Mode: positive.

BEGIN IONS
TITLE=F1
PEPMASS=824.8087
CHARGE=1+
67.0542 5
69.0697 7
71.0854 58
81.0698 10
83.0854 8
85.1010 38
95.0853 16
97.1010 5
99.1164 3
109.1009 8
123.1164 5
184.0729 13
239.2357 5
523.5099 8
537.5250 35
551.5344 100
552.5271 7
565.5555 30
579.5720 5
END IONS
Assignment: Composition C52H106NO5+; not identified further. Observed at 627 s. Collision energy 32.

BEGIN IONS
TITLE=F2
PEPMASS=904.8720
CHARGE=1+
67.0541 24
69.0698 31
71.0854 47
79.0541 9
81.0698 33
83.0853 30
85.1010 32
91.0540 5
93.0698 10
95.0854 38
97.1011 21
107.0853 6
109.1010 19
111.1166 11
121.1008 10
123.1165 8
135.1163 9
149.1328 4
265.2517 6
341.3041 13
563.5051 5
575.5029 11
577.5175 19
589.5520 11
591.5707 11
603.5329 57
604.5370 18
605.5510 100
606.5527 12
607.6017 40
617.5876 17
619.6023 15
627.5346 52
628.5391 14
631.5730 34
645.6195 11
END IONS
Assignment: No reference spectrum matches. Formula: undetermined. Low-mass fragments fit 97.1011 C7H13+, 95.0854 C7H11+, 85.1010 C6H13+, 83.0853 C6H11+, 81.0698 C6H9+, 71.0854 C5H11+, 69.0698 C5H9+, 67.0541 C5H7+. The spectrum may be mixed. Observed at 631 s. Collision energy 32.

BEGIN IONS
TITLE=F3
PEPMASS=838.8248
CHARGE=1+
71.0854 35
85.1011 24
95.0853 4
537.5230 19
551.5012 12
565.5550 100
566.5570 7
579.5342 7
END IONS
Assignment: Assigned ions: 565.5550 C37H73O3+, 71.0854 C5H11+. Best ion formula, uncertain: C53H108NO5+. Observed at 631 s. Collision energy 32.

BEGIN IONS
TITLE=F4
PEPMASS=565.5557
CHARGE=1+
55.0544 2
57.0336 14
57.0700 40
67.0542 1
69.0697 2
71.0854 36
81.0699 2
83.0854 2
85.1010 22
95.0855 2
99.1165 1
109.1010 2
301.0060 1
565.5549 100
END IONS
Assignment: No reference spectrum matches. Candidate ion formulas, none certain: C37H73O3+ 0.79. Top candidate: [M+H]+ of C37H72O3. Low-mass fragments fit 95.0855 C7H11+, 85.1010 C6H13+, 81.0699 C6H9+, 71.0854 C5H11+, 69.0697 C5H9+, 57.0700 C4H9+, 57.0336 C3H5O+. Observed at 631 s. Collision energy 32.

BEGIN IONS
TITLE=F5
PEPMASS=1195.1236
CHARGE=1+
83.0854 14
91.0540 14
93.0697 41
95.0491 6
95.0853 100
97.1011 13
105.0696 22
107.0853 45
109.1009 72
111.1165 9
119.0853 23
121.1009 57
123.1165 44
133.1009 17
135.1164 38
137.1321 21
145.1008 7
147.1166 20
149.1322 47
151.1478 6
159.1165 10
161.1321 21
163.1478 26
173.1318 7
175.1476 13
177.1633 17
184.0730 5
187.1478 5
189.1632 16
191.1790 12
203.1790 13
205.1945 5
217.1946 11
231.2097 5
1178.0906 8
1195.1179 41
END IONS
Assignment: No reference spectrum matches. Formula: undetermined. Low-mass fragments fit 163.1478 C12H19+, 149.1322 C11H17+, 135.1164 C10H15+, 119.0853 C9H11+, 109.1009 C8H13+, 107.0853 C8H11+, 95.0853 C7H11+, 93.0697 C7H9+. Observed at 632 s. Collision energy 32.

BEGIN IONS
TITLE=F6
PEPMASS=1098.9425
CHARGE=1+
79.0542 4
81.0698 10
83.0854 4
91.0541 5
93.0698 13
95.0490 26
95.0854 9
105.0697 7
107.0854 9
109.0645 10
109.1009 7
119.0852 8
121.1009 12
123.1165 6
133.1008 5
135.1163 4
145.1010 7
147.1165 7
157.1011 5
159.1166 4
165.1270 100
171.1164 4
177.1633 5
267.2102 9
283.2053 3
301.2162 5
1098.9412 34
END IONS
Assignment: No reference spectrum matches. Formula: undetermined. Low-mass fragments fit 147.1165 C11H15+, 119.0852 C9H11+, 109.1009 C8H13+, 107.0854 C8H11+, 105.0697 C8H9+, 95.0854 C7H11+, 93.0698 C7H9+, 81.0698 C6H9+. Observed at 629 s. Collision energy 32.

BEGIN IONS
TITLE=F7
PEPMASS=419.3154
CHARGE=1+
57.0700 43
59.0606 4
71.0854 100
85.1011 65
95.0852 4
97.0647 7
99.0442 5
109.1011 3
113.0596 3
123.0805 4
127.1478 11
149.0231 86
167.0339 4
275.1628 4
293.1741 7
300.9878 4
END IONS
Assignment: C26H43O4+; most likely C26H42O4 as [M+H]+. No structure assigned. Observed at 632 s. Collision energy 32.
Candidates for C26H42O4 [M+H]+, with the chance of each: Diisononyl phthalate, CC(C)CCCCCCOC(=O)c1ccccc1C(=O)OCCCCCCC(C)C, p=0.30 | Bis(3,5,5-trimethylhexyl) phthalate, CC(CCOC(=O)c1ccccc1C(=O)OCCC(C)CC(C)(C)C)CC(C)(C)C, p=0.05 | bis(2,4-dimethylheptyl) benzene-1,2-dicarboxylate, CCCC(C)CC(C)COC(=O)c1ccccc1C(=O)OCC(C)CC(C)CCC, p=0.03 | something else, p=0.62

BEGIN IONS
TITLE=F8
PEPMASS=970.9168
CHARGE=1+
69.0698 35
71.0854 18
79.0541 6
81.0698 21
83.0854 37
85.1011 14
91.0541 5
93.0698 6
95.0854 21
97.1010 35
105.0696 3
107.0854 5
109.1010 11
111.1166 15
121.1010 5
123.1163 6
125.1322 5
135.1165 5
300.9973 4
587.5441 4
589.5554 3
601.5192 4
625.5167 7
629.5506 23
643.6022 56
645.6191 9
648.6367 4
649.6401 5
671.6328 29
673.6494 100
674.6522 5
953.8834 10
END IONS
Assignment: Best ion formula, uncertain: C63H120NO5+. Another ion of the same compound would help confirm this. Observed at 632 s. Collision energy 32.

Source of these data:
Sample origin: Mus musculus
Instrument: Thermo Q Exactive HF hybrid Orbitrap
Medium: standard chow diet
Material: liver
Study: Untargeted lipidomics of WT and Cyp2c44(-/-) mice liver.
